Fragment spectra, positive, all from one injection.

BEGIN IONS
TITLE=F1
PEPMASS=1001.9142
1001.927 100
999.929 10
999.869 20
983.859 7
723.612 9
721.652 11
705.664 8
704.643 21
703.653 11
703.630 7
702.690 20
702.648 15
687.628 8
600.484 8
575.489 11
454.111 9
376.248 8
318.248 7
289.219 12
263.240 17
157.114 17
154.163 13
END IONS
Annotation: Tentative composition C63H121N2O6+. This ion alone may not settle the call. tR 10.8 min. Energy setting: 20.

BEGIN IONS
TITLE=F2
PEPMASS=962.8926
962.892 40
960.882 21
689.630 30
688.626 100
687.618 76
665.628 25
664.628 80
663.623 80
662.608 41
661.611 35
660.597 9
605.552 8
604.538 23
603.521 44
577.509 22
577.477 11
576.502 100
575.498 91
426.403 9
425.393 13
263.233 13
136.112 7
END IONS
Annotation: Composition C61H118NO6+; not identified further. What was isolated is the M+2 isotope of that ion. (p = 0.94). tR 10.8 min. Energy setting: 20.

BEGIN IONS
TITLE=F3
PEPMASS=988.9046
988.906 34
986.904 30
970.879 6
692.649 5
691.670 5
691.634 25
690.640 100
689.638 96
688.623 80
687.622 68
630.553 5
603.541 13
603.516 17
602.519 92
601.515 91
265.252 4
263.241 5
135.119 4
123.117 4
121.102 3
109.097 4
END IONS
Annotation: Tentative composition C63H120NO6+. What was isolated is the M+2 isotope of that ion. tR 10.8 min. Energy setting: 20.

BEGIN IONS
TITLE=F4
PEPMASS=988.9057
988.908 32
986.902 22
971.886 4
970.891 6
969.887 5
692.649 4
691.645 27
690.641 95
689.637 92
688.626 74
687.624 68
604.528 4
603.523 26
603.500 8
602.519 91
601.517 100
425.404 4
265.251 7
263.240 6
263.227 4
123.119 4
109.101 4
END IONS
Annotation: Composition C63H120NO6+; not identified further. What was isolated is the M+2 isotope of that ion. (p = 0.95). tR 10.8 min. Energy setting: 20.

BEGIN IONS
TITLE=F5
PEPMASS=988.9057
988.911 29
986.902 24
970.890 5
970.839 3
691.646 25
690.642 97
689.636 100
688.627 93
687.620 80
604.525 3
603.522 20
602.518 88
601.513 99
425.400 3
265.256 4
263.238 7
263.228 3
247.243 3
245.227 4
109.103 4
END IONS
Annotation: Composition C63H120NO6+; not identified further. What was isolated is the M+2 isotope of that ion. (p = 0.96). tR 10.8 min. Energy setting: 20.

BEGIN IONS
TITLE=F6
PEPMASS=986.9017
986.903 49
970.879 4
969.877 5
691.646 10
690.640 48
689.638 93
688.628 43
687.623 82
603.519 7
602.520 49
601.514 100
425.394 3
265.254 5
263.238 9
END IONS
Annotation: Composition C63H120NO6+; not identified further. This scan alone may not settle the call. tR 10.8 min. Energy setting: 20.

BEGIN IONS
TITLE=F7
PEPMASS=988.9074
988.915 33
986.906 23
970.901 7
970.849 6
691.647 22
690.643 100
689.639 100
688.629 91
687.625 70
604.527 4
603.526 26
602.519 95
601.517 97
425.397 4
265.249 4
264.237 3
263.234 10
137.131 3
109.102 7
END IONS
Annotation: Composition C63H120NO6+; not identified further. Likely class: Glycerolipids. What was isolated is the M+2 isotope of that ion. (p = 0.95). tR 10.9 min. Energy setting: 20.

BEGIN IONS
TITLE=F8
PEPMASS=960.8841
960.892 42 C61H118NO6+ precursor
689.635 11 C44H83NO4+•
688.626 46 C44H82NO4+
687.624 92 C45H83O4+
665.628 4
664.626 42 C42H82NO4+
663.630 86 C43H83O4+
662.607 9 C42H80NO4+
661.617 11 C43H81O4+
603.537 9 C39H71O4+
577.499 8
576.506 61
575.495 100
263.228 5
169.191 4
109.098 4
END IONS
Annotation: Composition C61H118NO6+; not identified further. (p = 1.00). tR 10.9 min. Energy setting: 20.

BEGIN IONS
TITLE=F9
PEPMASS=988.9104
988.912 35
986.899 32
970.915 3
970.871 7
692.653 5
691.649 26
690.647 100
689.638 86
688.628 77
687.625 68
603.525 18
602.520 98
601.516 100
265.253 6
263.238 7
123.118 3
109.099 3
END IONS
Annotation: Composition C63H120NO6+; not identified further. What was isolated is the M+2 isotope of that ion. tR 10.9 min. Energy setting: 20.

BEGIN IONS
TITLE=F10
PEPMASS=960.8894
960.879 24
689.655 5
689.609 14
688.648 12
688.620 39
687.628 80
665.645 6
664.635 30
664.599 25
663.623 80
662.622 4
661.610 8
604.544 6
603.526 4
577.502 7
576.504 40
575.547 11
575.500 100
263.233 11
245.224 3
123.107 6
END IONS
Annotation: Composition C61H118NO6+; not identified further. tR 10.9 min. Energy setting: 20.

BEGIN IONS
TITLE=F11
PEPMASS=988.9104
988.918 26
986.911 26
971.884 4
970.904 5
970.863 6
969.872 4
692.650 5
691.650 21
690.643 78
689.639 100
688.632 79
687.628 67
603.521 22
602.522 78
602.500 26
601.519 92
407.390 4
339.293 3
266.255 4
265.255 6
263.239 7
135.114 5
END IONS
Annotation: Composition C63H120NO6+; not identified further. What was isolated is the M+2 isotope of that ion. tR 10.9 min. Energy setting: 20.

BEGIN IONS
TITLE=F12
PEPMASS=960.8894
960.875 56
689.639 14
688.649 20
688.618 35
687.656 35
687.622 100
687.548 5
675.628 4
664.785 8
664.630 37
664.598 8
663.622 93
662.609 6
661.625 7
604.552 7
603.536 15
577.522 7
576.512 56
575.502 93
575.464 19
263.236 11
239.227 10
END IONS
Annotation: Composition C61H118NO6+; not identified further. This scan alone may not settle the call. tR 10.9 min. Energy setting: 20.

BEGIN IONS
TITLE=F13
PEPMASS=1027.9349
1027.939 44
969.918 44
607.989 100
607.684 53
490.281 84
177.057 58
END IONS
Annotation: Composition C65H123N2O6+; not identified further. This ion alone may not settle the call. tR 10.9 min. Energy setting: 20.

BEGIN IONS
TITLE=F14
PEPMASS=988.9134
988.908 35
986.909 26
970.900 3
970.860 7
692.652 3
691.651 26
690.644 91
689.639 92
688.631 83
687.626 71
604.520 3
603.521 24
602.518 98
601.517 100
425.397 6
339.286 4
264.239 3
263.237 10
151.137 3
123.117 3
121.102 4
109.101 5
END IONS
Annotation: Composition C63H120NO6+; not identified further. What was isolated is the M+2 isotope of that ion. (p = 0.97). tR 10.9 min. Energy setting: 20.

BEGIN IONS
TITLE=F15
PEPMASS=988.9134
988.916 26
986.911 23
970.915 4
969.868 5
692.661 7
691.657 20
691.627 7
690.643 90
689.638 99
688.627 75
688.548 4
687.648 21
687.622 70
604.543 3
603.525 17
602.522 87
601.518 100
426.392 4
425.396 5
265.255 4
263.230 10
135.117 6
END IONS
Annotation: Composition C63H120NO6+; not identified further. What was isolated is the M+2 isotope of that ion. (p = 0.97). tR 10.9 min. Energy setting: 20.

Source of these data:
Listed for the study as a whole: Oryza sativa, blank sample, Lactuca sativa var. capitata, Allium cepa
MS platform: Waters Xevo G2 Q-Tof
This injection: cultivar: Shinsyu oosoba; tissue: seed; organism: Fagopyrum esculentum
Data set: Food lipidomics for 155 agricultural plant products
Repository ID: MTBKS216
